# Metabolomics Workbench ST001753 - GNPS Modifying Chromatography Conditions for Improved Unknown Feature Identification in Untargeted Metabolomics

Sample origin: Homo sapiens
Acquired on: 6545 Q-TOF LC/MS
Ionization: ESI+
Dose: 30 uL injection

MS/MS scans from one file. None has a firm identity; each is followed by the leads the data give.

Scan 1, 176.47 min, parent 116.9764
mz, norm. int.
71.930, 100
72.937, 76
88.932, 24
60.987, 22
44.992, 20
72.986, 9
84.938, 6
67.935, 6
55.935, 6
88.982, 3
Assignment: Reads as inorganic or metal-containing ion.

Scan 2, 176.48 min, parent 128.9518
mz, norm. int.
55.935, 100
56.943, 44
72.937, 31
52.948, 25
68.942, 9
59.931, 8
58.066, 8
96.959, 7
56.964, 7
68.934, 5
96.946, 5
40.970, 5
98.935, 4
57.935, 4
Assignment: Reads as inorganic or metal-containing ion.

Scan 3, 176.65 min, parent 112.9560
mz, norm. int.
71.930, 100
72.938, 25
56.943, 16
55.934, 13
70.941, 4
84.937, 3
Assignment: Reads as inorganic or metal-containing ion.

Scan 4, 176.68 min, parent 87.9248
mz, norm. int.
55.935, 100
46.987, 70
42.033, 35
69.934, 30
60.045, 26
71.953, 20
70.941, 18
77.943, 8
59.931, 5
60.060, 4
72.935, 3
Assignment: Reads as inorganic or metal-containing ion.

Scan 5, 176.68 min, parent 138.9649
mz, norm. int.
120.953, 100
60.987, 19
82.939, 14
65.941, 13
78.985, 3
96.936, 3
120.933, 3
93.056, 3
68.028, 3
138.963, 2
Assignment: Reads as inorganic or metal-containing ion.

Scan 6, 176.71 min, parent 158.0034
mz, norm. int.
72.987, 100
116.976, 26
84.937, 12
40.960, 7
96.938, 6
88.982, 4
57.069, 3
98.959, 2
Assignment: Reads as inorganic or metal-containing ion.

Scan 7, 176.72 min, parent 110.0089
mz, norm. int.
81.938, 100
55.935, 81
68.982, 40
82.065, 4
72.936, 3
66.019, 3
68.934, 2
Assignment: Reads as inorganic or metal-containing ion.

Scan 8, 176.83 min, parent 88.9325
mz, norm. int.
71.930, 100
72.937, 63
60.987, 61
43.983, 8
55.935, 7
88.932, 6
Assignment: Reads as inorganic or metal-containing ion.

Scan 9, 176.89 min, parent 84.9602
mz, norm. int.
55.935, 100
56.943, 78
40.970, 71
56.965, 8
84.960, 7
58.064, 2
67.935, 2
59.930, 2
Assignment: Reads as inorganic or metal-containing ion.

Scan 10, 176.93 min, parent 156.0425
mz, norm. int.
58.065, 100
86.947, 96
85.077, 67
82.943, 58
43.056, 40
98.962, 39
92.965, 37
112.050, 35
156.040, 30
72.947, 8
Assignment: Precursor loses H3PO4 to 58.065. Ion C3H11NO4P+, likely [M+H]+ of C3H10NO4P; structure open. Much of the strong signal is not assigned to this ion.

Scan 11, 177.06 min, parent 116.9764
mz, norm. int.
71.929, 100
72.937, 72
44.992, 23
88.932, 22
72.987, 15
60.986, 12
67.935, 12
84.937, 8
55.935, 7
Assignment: Reads as inorganic or metal-containing ion.

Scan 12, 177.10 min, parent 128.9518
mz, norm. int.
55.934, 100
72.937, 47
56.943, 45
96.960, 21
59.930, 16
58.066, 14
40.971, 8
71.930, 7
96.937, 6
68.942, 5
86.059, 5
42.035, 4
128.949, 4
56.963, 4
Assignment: Reads as inorganic or metal-containing ion.

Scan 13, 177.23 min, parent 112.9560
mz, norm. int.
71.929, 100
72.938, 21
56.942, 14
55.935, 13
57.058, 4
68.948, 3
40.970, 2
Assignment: Reads as inorganic or metal-containing ion.

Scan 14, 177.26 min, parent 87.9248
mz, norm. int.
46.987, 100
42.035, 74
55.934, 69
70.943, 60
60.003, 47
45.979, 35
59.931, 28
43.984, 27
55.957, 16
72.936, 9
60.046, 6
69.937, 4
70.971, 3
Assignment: Reads as inorganic or metal-containing ion.

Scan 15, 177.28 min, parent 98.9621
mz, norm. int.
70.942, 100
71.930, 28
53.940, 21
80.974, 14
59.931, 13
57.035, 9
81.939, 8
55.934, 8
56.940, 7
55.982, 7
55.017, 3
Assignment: Reads as inorganic or metal-containing ion.

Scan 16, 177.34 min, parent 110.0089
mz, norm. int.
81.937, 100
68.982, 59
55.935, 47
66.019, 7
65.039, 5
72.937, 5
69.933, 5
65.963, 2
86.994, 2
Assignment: Reads as inorganic or metal-containing ion.

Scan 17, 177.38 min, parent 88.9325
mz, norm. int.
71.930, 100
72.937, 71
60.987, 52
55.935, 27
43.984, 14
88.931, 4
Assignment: Reads as inorganic or metal-containing ion.

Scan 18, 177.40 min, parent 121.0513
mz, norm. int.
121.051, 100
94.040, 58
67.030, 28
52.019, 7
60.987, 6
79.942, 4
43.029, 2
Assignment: Precursor loses HCN to 94.040. [M+H]+ of C5H4N4, probably Purine, c1ncc2nc[nH]c2n1. Class: Diazines.
Possible structures for C5H4N4 [M+H]+ (probability): Purine, c1ncc2nc[nH]c2n1 0.80; 4-aminopyrimidine-5-carbonitrile, N#Cc1cncnc1N 0.04; 1H-pyrrolo[2,3-d]imidazol-5-imine, N=C1C=c2[nH]cnc2=N1 0.03; none of these 0.13

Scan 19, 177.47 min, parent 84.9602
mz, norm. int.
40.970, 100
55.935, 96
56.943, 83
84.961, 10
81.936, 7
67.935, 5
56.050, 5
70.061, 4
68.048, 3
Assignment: Reads as inorganic or metal-containing ion.

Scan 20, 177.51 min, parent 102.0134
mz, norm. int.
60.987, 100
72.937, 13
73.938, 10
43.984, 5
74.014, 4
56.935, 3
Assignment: Reads as inorganic or metal-containing ion.

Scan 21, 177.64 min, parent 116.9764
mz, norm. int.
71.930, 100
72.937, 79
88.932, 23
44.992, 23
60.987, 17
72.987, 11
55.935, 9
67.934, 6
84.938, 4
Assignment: Reads as inorganic or metal-containing ion.

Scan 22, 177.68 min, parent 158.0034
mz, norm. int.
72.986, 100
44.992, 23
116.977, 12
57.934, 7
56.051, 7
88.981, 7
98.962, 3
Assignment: Reads as inorganic or metal-containing ion.

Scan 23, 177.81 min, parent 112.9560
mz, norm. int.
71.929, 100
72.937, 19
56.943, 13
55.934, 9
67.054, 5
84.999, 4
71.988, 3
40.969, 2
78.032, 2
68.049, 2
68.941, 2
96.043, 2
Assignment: Reads as inorganic or metal-containing ion.

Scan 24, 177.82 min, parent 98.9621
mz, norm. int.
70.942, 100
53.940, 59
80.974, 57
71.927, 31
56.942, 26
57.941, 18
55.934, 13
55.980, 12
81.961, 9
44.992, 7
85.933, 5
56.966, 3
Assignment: Reads as inorganic or metal-containing ion.

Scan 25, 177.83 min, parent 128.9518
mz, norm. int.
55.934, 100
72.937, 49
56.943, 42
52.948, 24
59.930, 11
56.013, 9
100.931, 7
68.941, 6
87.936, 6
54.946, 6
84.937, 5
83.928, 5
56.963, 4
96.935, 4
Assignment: Reads as inorganic or metal-containing ion.

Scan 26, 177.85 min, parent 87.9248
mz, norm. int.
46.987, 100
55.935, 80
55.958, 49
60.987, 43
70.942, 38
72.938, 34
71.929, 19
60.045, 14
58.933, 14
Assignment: Reads as inorganic or metal-containing ion.

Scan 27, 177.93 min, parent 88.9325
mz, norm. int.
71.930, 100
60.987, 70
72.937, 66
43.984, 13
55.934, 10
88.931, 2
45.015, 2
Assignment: Reads as inorganic or metal-containing ion.

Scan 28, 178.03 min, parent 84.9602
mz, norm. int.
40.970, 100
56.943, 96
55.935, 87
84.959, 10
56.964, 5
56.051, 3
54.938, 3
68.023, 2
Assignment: Reads as inorganic or metal-containing ion.

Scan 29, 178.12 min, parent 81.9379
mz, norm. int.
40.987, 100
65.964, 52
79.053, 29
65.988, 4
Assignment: Reads as inorganic or metal-containing ion.
